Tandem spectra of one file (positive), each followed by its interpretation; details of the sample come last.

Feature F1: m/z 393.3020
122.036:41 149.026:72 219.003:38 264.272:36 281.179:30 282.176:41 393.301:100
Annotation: Tentative composition C24H41O4+. This scan alone may not settle the call. It comes off at 49.7 min.

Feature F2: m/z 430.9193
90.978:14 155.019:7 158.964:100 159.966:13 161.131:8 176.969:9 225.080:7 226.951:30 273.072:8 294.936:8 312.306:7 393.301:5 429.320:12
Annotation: Reads as inorganic or metal-containing ion. It comes off at 49.7 min.

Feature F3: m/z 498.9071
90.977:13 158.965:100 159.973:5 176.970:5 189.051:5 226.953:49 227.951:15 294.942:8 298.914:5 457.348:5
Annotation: Reads as inorganic or metal-containing ion. It comes off at 49.7 min.

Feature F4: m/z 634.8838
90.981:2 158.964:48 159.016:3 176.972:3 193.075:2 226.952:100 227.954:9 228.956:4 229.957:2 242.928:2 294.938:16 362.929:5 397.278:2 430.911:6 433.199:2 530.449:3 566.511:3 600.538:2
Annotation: Reads as inorganic or metal-containing ion. It comes off at 49.7 min.

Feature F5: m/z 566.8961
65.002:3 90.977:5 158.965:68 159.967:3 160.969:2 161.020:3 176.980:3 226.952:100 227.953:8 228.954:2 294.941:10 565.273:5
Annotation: Reads as inorganic or metal-containing ion. It comes off at 49.7 min.

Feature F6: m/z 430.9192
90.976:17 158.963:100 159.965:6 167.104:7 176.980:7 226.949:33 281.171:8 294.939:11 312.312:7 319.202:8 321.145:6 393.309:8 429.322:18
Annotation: Reads as inorganic or metal-containing ion. It comes off at 49.7 min.

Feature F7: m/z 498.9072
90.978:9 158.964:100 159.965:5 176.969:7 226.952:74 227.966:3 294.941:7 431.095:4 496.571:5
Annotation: Reads as inorganic or metal-containing ion. It comes off at 49.7 min.

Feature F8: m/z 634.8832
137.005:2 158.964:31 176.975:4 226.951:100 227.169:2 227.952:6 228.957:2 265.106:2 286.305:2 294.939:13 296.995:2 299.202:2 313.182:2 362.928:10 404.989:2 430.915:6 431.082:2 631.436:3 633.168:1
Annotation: Reads as inorganic or metal-containing ion. It comes off at 49.7 min.

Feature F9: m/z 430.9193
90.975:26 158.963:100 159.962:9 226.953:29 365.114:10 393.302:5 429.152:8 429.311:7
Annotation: Reads as inorganic or metal-containing ion. It comes off at 49.7 min.

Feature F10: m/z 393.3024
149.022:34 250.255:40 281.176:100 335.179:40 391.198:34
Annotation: Tentative composition C22H42NaO4+. This scan alone may not settle the call. It comes off at 49.8 min.

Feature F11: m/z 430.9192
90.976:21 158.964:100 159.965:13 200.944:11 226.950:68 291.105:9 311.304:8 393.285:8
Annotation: Reads as inorganic or metal-containing ion. It comes off at 49.8 min.

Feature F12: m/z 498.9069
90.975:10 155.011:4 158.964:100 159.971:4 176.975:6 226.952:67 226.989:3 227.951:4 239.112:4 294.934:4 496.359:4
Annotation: Reads as inorganic or metal-containing ion. It comes off at 49.8 min.

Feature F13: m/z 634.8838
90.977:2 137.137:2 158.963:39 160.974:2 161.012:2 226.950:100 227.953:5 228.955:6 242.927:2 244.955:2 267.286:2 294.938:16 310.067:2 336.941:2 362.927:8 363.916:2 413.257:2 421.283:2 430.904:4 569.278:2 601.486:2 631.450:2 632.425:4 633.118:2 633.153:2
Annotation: Reads as inorganic or metal-containing ion. It comes off at 49.8 min.

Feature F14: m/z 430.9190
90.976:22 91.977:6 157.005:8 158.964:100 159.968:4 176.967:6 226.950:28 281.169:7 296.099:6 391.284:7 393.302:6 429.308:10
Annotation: Reads as inorganic or metal-containing ion. It comes off at 49.8 min.

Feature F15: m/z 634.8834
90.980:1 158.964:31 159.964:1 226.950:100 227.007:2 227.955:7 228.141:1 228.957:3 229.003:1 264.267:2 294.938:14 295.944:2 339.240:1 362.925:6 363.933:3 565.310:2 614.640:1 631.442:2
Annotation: Reads as inorganic or metal-containing ion. It comes off at 49.8 min.

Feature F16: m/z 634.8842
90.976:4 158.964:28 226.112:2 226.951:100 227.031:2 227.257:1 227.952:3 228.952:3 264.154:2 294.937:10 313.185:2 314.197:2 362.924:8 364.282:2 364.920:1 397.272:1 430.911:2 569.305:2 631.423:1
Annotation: Reads as inorganic or metal-containing ion. It comes off at 49.8 min.

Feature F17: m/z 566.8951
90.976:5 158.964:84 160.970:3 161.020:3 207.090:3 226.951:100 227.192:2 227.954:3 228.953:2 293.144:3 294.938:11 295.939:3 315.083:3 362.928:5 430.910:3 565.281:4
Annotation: Reads as inorganic or metal-containing ion. It comes off at 49.8 min.

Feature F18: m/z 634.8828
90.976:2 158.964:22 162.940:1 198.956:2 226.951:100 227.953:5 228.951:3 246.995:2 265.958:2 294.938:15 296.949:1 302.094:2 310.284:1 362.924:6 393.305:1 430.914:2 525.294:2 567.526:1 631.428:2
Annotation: Reads as inorganic or metal-containing ion. It comes off at 49.8 min.

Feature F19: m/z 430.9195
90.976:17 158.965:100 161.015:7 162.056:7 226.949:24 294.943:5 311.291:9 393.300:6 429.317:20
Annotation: Reads as inorganic or metal-containing ion. It comes off at 49.8 min.

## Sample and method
Sample origin: Pseudomonas aeruginosa
MS platform: maXis
Preparation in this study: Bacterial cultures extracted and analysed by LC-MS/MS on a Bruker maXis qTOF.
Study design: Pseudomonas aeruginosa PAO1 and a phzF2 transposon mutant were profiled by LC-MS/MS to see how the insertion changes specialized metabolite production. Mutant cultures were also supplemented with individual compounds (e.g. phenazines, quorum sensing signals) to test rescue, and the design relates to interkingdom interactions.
Genotype: phzF2 transposon insertion mutant
Strain: PAO1 phzF2 transposon mutant
Treatment: phenazine-1-carboxylic acid
Title: Paeruginosa PAO1 - PhzF2 metabolomics
Repository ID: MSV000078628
